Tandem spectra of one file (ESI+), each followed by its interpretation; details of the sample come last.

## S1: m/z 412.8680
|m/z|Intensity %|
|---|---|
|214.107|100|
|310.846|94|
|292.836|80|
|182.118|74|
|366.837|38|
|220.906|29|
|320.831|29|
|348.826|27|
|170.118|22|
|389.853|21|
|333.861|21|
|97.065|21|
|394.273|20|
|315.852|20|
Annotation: By mass alone: 170.118 C9H16NO2+, 97.065 C6H9O+. Formula: undetermined. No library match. It comes off at 734 s.

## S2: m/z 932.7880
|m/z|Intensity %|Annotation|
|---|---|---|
|653.474|100||
|81.070|98|C6H9+|
|95.086|90|C7H11+|
|333.203|73||
|335.219|69||
|67.054|68|C5H7+|
|109.101|51|C8H13+|
|617.515|50|C39H69O5+|
|83.086|43|C6H11+|
|69.070|39|C5H9+|
|599.504|37|C39H67O4+|
|121.101|36|C9H13+|
|93.070|36|C7H9+|
|651.460|34||
Annotation: The ion is C57H106NO8+. Class: Glycerolipids. It comes off at 539 s.

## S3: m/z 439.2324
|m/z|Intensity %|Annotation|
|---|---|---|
|439.232|100|C22H32N4NaO4+ (precursor)|
|403.211|4||
|242.077|3|C10H11N4NaO2+•|
|56.890|2||
Annotation: Likely formula C22H32N4O4 ([M+Na]+, ion C22H32N4NaO4+). Class: Carboxylic acids and derivatives. Another ion of the same compound would help confirm this. It comes off at 393 s.

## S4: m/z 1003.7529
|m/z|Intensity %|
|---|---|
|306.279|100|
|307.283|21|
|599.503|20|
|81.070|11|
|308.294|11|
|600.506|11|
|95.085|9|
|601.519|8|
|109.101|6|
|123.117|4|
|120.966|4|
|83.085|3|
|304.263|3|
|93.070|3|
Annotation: By mass alone: 109.101 C8H13+, 95.085 C7H11+, 81.070 C6H9+. Formula: undetermined. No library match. It comes off at 530 s.

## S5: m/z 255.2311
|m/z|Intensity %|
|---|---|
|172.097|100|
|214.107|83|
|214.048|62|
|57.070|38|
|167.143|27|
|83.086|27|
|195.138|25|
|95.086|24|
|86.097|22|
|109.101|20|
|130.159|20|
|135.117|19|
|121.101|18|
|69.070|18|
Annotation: By mass alone: 167.143 C11H19O+, 109.101 C8H13+, 95.086 C7H11+, 83.086 C6H11+, 69.070 C5H9+, 57.070 C4H9+. Formula: undetermined. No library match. It comes off at 372 s.

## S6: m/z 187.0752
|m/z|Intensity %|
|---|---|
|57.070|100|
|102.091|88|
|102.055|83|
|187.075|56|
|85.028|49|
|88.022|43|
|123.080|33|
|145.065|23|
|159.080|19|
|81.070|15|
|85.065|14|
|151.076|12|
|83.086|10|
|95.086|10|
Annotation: Ion formula probably C12H11O2+. It comes off at 292 s.

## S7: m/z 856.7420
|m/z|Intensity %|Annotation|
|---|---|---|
|95.086|100|C7H11+|
|81.070|88|C6H9+|
|109.101|56|C8H13+|
|67.054|55|C5H7+|
|261.222|43|C18H29O+|
|83.086|38|C6H11+|
|69.070|35|C5H9+|
|856.745|35|C54H98NO6+ (precursor)|
|97.101|33|C7H13+|
|71.086|32|C5H11+|
|123.117|29|C9H15+|
|599.504|29|C39H67O4+|
|600.506|28||
|93.070|26|C7H9+|
Annotation: Ion formula probably C54H98NO6+. It comes off at 714 s.

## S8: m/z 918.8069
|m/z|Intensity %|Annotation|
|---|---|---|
|95.086|100|C7H11+|
|81.070|91|C6H9+|
|67.054|69|C5H7+|
|601.518|47|C39H69O4+|
|83.086|44|C6H11+|
|109.101|44|C8H13+|
|637.478|43||
|69.070|42|C5H9+|
|603.533|39|C39H71O4+|
|121.101|37|C9H13+|
|93.070|35|C7H9+|
|638.486|35||
|135.117|29|C10H15+|
|97.101|27|C7H13+|
Annotation: Ion formula probably C57H108NO7+. It comes off at 648 s.

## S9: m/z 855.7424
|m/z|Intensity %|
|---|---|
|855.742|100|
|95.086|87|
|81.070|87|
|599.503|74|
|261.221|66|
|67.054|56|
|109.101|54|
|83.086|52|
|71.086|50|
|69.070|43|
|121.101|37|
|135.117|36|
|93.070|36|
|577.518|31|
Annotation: By mass alone: 135.117 C10H15+, 121.101 C9H13+, 109.101 C8H13+, 95.086 C7H11+, 93.070 C7H9+, 83.086 C6H11+, 81.070 C6H9+, 71.086 C5H11+, 69.070 C5H9+, 67.054 C5H7+. Formula: undetermined. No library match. It comes off at 698 s.

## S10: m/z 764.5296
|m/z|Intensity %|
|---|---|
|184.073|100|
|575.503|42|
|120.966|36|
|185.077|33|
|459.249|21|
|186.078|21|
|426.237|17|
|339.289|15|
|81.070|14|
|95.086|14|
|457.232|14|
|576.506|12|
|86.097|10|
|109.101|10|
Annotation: By mass alone: 109.101 C8H13+, 95.086 C7H11+, 86.097 C5H12N+, 81.070 C6H9+. Formula: undetermined. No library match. It comes off at 586 s.

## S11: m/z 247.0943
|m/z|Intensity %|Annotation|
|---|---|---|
|247.096|100|C12H16NaO4+ (precursor)|
|229.086|30||
|123.044|22|C7H7O2+|
|224.927|22||
|219.065|14||
|95.085|14|C7H11+|
|187.148|13||
|191.070|13|C11H11O3+ loss of CH5NaO|
|121.101|12|C9H13+|
|135.117|12|C10H15+|
|109.101|11|C8H13+|
|107.085|11|C8H11+|
|81.070|10|C6H9+|
|145.101|10|C11H13+|
Annotation: Likely formula C12H16O4 ([M+Na]+, ion C12H16NaO4+). Another ion of the same compound would help confirm this. It comes off at 21 s.

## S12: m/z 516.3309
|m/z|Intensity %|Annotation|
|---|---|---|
|319.227|100|C20H31O3+|
|266.176|20|C15H24NO3+|
|205.159|14|C14H21O+|
|320.230|11||
|177.128|11|C12H17O+|
|135.080|11|C9H11O+|
|516.335|10|C30H46NO6+ (precursor)|
|301.217|9|C20H29O2+|
|154.050|8|C7H8NO3+|
|235.170|8|C15H23O2+|
|137.096|6|C9H13O+|
|198.112|6|C10H16NO3+|
|334.202|6|C19H28NO4+|
|210.112|5|C11H16NO3+|
Annotation: Likely formula C30H45NO6 ([M+H]+, ion C30H46NO6+). It comes off at 583 s.

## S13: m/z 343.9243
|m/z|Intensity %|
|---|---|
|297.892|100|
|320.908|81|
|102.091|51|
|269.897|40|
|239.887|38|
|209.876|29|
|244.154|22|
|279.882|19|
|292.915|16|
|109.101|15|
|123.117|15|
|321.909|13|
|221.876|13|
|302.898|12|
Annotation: Likely inorganic or metal-containing ion. It comes off at 728 s.

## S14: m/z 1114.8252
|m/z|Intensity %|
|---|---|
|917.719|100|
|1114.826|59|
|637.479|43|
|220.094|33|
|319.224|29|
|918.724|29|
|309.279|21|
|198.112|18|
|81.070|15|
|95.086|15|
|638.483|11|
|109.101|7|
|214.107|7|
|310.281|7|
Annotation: By mass alone: 109.101 C8H13+, 95.086 C7H11+, 81.070 C6H9+. Formula: undetermined. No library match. It comes off at 705 s.

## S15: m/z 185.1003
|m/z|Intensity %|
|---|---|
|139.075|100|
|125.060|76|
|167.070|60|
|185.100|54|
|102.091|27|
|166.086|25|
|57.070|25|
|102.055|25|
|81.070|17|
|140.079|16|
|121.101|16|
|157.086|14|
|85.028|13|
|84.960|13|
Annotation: Likely formula C9H13NO3 ([M+H]+, ion C9H14NO3+). The selected precursor is its M+1 isotope peak. It comes off at 343 s.

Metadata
Sample origin: Alternaria
Instrument: Q Exactive
Material: fungal culture extract
Extract: ethyl acetate
Method: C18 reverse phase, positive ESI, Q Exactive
Time: 3 weeks
Dataset: Chemical and Genetic Fungal Diversity
Keywords: LCMS, ALTERNARIA
